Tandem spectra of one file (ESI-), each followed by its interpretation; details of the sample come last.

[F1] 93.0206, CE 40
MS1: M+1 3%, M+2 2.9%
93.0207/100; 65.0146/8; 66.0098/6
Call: Ion C3HN4-, likely [M-H]- of C3H2N4; structure open. Elutes at 0.0 min.

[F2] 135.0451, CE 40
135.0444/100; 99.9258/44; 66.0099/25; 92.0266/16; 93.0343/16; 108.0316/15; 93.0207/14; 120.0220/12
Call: Ion C8H7O2-, likely [M-H]- of C8H8O2; structure open. The spectrum may be mixed. Elutes at 0.1 min.

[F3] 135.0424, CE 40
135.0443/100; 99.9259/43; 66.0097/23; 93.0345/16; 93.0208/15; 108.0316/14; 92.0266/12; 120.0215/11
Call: Tentative composition C4H3N6-. The call may need more than this one scan. The spectrum may be mixed. Elutes at 0.1 min.

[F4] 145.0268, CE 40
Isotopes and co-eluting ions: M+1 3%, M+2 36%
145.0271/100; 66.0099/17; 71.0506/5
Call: Composition C5HN6-; not identified further. This scan alone may not settle the call. Elutes at 0.1 min.

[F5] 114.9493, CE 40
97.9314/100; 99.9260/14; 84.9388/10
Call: Reads as inorganic or metal-containing ion. Estimated probability 0.80. The spectrum may be mixed. Elutes at 0.1 min.

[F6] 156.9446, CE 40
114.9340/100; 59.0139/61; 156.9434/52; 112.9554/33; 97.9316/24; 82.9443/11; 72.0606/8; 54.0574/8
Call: Probably not a sample metabolite as such: nickel adduct ion, NiC5H2NNa-. Estimated probability 0.86. The spectrum may be mixed. Elutes at 0.1 min.

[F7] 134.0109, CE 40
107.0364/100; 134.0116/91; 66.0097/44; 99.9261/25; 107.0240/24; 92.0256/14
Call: Formula: undetermined. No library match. The spectrum may be mixed. Elutes at 0.1 min.

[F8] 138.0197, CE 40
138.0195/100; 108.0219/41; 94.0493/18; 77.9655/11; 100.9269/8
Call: Composition C6H4NO3-; not identified further. The spectrum may be mixed. Elutes at 0.1 min.

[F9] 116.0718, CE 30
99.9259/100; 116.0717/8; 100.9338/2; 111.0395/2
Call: Composition C5H10NO2-; not identified further. This scan alone may not settle the call. Some main peaks are unassigned, so the spectrum may be mixed. The spectrum may be mixed. Elutes at 0.1 min.

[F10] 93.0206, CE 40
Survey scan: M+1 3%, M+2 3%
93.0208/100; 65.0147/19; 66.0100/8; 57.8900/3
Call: Ion C3HN4-, likely [M-H]- of C3H2N4; structure open. Elutes at 0.1 min.

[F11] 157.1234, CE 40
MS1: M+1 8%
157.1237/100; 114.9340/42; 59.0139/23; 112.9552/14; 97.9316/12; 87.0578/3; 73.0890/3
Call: Ion C9H17O2-, likely [M-H]- of C9H18O2; structure open. Elutes at 0.1 min.

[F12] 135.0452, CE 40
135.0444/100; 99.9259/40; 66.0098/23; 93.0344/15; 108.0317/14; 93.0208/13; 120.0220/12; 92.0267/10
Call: Ion C8H7O2-, likely [M-H]- of C8H8O2; structure open. The spectrum may be mixed. Elutes at 0.1 min.

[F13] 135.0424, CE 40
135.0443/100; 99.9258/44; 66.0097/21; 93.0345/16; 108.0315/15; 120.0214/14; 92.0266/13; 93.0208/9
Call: Composition C4H3N6-; not identified further. This scan alone may not settle the call. The spectrum may be mixed. Elutes at 0.1 min.

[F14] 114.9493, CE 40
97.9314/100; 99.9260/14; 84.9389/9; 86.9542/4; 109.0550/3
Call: Reads as inorganic or metal-containing ion. Estimated probability 0.80. The spectrum may be mixed. Elutes at 0.2 min.

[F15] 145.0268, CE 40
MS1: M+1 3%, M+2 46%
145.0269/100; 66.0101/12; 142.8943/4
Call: Composition C5HN6-; not identified further. This scan alone may not settle the call. Elutes at 0.2 min.

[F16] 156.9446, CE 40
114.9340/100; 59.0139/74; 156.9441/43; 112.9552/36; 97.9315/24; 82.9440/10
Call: Probably not a sample metabolite as such: nickel adduct ion, NiC5H2NNa-. Estimated probability 0.86. The spectrum may be mixed. Elutes at 0.2 min.

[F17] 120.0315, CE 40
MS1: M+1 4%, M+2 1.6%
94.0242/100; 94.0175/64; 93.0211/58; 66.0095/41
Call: Ion C4H2N5-, likely [M-H]- of C4H3N5; structure open. Some main peaks are unassigned, so the spectrum may be mixed. Elutes at 0.2 min.

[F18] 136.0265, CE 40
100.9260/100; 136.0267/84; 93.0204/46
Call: Composition C4H2N5O-; not identified further. This scan alone may not settle the call. The spectrum may be mixed. Elutes at 0.2 min.

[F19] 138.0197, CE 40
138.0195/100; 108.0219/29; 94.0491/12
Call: Composition C6H4NO3-; not identified further. This scan alone may not settle the call. The spectrum may be mixed. Elutes at 0.2 min.

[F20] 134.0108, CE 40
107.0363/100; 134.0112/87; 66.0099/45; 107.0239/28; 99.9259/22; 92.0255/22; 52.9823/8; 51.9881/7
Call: Formula: undetermined. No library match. The spectrum may be mixed. Elutes at 0.2 min.

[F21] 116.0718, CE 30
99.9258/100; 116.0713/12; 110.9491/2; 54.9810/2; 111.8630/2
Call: Composition C5H10NO2-; not identified further. This scan alone may not settle the call. Some main peaks are unassigned, so the spectrum may be mixed. The spectrum may be mixed. Elutes at 0.2 min.

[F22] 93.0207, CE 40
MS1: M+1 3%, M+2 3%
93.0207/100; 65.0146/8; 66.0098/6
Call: Ion C3HN4-, likely [M-H]- of C3H2N4; structure open. Elutes at 0.2 min.

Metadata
Mass spectrometer: Thermo Orbitrap Exploris 120
Preparation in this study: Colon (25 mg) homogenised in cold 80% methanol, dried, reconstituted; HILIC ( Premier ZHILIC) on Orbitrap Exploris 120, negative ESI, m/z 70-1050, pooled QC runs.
Run type: pooled QC
Sample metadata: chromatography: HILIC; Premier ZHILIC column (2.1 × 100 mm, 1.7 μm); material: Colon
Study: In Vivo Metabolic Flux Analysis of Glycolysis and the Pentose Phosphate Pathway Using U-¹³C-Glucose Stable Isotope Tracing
